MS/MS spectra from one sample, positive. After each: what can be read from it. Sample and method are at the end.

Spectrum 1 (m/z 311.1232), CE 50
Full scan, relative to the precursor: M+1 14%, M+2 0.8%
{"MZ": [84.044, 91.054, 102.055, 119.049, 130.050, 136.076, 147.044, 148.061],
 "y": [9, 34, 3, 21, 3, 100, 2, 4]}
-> Likely tyrosylglutamic acid, NC(Cc1ccc(O)cc1)C(=O)NC(CCC(=O)O)C(=O)O or a close isomer (C14H18N2O6, [M+H]+). (p = 0.77). Elutes at 618 s.
Assigned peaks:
- 148.061: C5H10NO4+
- 136.076: C8H10NO+
- 119.049: C8H7O+
- 91.054: C7H7+
- 84.044: C4H6NO+
Candidates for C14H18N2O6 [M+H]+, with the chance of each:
- tyrosylglutamic acid, NC(Cc1ccc(O)cc1)C(=O)NC(CCC(=O)O)C(=O)O, p=0.77
- not listed, p=0.23

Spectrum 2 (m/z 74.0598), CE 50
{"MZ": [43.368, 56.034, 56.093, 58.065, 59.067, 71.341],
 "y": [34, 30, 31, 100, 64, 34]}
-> Composition C3H8NO+; not identified further. A better scan would help confirm this. Some main peaks are unassigned, so the spectrum may be mixed. Elutes at 619 s.

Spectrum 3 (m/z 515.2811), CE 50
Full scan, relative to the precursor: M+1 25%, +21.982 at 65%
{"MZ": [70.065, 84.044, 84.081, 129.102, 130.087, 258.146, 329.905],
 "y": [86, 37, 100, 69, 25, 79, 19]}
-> Possibly a dimer of the ion at 258.146. Fragments with one fitting formula: 129.102 C6H13N2O+, 84.081 C5H10N+, 84.044 C4H6NO+, 70.065 C4H8N+. Elutes at 619 s.

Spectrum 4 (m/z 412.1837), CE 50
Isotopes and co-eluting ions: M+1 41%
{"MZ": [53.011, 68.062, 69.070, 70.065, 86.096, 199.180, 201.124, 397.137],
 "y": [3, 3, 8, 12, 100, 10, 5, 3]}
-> Fragments with one fitting formula: 86.096 C5H12N+, 70.065 C4H8N+, 69.070 C5H9+. Candidate ion formulas, none certain: C20H27N3NaO5+, score 0.25. Elutes at 619 s.

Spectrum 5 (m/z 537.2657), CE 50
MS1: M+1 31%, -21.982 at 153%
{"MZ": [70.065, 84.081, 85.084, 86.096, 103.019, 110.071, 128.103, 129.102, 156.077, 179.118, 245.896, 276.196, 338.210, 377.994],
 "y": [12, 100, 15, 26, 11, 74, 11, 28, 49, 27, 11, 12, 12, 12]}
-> Fragments with one fitting formula: 156.077 C6H10N3O2+, 129.102 C6H13N2O+, 110.071 C5H8N3+, 86.096 C5H12N+, 84.081 C5H10N+, 70.065 C4H8N+. Elutes at 619 s.

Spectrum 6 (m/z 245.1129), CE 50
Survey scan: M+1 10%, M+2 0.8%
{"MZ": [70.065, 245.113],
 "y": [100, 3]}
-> Likely formula C10H16N2O5 ([M+H]+, ion C10H17N2O5+). Class: Carboxylic acids and derivatives. A better scan would help confirm this. (p = 0.74). Elutes at 619 s.
Assigned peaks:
- 245.113: precursor
- 70.065: C4H8N+
Candidates, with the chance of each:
- Prolylglutamic acid, O=C(O)CCC(NC(=O)C1CCCN1)C(=O)O as [M+H]+, p=0.25
- CC(CO)C(N)C(=O)NC(CCC(=O)O)C(=O)O as [M+H-H2O]+ (in silico), p=0.03
- not listed, p=0.72

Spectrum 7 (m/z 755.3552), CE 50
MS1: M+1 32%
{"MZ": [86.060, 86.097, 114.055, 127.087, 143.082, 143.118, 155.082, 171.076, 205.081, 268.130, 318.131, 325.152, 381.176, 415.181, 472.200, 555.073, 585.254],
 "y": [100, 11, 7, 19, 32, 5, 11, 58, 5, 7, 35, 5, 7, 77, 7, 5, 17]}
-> Fragments with one fitting formula: 171.076 C7H11N2O3+, 143.118 C7H15N2O+, 143.082 C6H11N2O2+, 127.087 C6H11N2O+, 114.055 C5H8NO2+, 86.097 C5H12N+, 86.060 C4H8NO+. Candidate ion formulas, none certain: C31H55N4O17+, score 0.08. Elutes at 619 s.

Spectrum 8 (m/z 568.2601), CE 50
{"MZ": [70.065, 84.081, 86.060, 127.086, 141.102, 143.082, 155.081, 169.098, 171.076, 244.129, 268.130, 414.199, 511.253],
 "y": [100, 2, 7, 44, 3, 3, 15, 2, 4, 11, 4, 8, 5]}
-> Fragments with one fitting formula: 155.081 C7H11N2O2+, 127.086 C6H11N2O+, 86.060 C4H8NO+, 70.065 C4H8N+. The spectrum may be mixed. Elutes at 620 s.

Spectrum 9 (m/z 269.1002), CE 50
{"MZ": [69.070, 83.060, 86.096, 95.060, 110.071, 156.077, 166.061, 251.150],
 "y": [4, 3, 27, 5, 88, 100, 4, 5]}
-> Fragments with one fitting formula: 156.077 C6H10N3O2+, 110.071 C5H8N3+, 95.060 C5H7N2+, 86.096 C5H12N+. The spectrum may be mixed. Elutes at 620 s.

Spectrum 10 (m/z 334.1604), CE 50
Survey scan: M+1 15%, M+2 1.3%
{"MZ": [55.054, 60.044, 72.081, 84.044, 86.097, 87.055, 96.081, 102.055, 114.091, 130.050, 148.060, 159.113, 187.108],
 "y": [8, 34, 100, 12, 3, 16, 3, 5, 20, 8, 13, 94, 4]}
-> Tentatively Ser-Val-Glu, CC(C)C(NC(=O)C(N)CO)C(=O)NC(CCC(=O)O)C(=O)O or a related isomer (C13H23N3O7, [M+H]+). Class: Polypeptides. (p = 0.58). Elutes at 620 s.
Assigned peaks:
- 159.113: C7H15N2O2+
- 148.060: C5H10NO4+
- 130.050: C5H8NO3+
- 114.091: C6H12NO+
- 102.055: C4H8NO2+
- 87.055: C3H7N2O+
- 84.044: C4H6NO+
- 72.081: C4H10N+
- 60.044: C2H6NO+
- 55.054: C4H7+
Candidates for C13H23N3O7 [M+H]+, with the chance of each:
- Ser-Val-Glu, CC(C)C(NC(=O)C(N)CO)C(=O)NC(CCC(=O)O)C(=O)O, p=0.58
- not listed, p=0.42

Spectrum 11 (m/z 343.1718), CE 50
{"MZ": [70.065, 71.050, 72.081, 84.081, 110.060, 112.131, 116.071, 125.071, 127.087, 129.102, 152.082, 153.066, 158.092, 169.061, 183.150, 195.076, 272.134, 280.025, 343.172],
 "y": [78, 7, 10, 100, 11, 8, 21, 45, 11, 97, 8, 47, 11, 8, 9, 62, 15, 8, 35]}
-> Tentative composition C13H23N6O5+. This spectrum alone may not be enough to confirm it. (p = 0.78) The spectrum may be mixed. Elutes at 621 s.
Assigned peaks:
- 343.172: precursor
- 272.134: C10H18N5O4+ loss of C3H5NO
- 195.076: C9H11N2O3+
- 169.061: C7H9N2O3+
- 158.092: C6H12N3O2+
- 153.066: C7H9N2O2+
- 152.082: C7H10N3O+
- 129.102: C6H13N2O+
- 127.087: C6H11N2O+
- 125.071: C6H9N2O+
- 116.071: C5H10NO2+
- 110.060: C6H8NO+
- 84.081: C5H10N+
- 72.081: C4H10N+
- 71.050: C4H7O+
- 70.065: C4H8N+

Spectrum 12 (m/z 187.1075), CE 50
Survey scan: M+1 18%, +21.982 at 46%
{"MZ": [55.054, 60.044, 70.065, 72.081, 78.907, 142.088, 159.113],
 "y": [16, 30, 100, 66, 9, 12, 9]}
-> Tentatively Alanyl-proline, CC(N)C(=O)N1CCCC1C(=O)O or a related isomer (C8H14N2O3, [M+H]+). Class: Carboxylic acids and derivatives. (p = 0.59). Elutes at 621 s.
Assigned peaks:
- 159.113: C7H15N2O2+ loss of CO
- 72.081: C4H10N+
- 70.065: C4H8N+
- 60.044: C2H6NO+
- 55.054: C4H7+
Candidates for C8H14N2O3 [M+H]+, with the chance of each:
- Alanyl-proline, CC(N)C(=O)N1CCCC1C(=O)O, p=0.59
- not listed, p=0.41

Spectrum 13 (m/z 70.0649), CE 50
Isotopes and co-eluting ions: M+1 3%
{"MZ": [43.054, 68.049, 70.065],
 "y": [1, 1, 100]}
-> Composition C4H8N+; not identified further. Possibly formed in the source. (p = 0.99). Elutes at 621 s.
Assigned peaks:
- 70.065: precursor
- 43.054: C3H7+ loss of HCN

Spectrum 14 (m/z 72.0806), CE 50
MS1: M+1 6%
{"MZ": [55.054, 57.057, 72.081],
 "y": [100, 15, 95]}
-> Composition C4H10N+; not identified further. Possibly formed in the source. (p = 1.00). Elutes at 621 s.
Assigned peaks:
- 72.081: precursor
- 55.054: C4H7+ loss of NH3

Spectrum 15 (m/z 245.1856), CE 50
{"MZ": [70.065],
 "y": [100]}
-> Likely formula C12H24N2O3 ([M+H]+, ion C12H25N2O3+). Class: Carboxylic acids and derivatives. A better scan would help confirm this. (p = 0.88) The spectrum may be mixed. Elutes at 621 s.
Assigned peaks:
- 70.065: C4H8N+

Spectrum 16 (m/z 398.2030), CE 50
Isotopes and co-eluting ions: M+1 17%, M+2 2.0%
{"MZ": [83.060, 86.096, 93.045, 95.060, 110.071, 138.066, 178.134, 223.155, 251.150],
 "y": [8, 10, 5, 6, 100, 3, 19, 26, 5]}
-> Tentatively CCC(C)C(NC(=O)C(N)Cc1cnc[nH]1)C(=O)NC(CCC(=O)O)C(=O)O or a related isomer (C17H27N5O6, [M+H]+). (p = 0.52). Elutes at 622 s.
Assigned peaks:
- 251.150: C12H19N4O2+
- 223.155: C11H19N4O+
- 178.134: C10H16N3+
- 110.071: C5H8N3+
- 95.060: C5H7N2+
- 93.045: C5H5N2+
- 86.096: C5H12N+
- 83.060: C4H7N2+
Candidates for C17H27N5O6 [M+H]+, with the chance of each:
- CCC(C)C(NC(=O)C(N)Cc1cnc[nH]1)C(=O)NC(CCC(=O)O)C(=O)O, p=0.40
- CC(C)CC(NC(=O)C(N)Cc1cnc[nH]1)C(=O)NC(CCC(=O)O)C(=O)O, p=0.08
- not listed, p=0.52

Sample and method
Instrument: Thermo Orbitrap Exploris 240
Run type: pooled QC
Sample: material: Bacterial cells
Study: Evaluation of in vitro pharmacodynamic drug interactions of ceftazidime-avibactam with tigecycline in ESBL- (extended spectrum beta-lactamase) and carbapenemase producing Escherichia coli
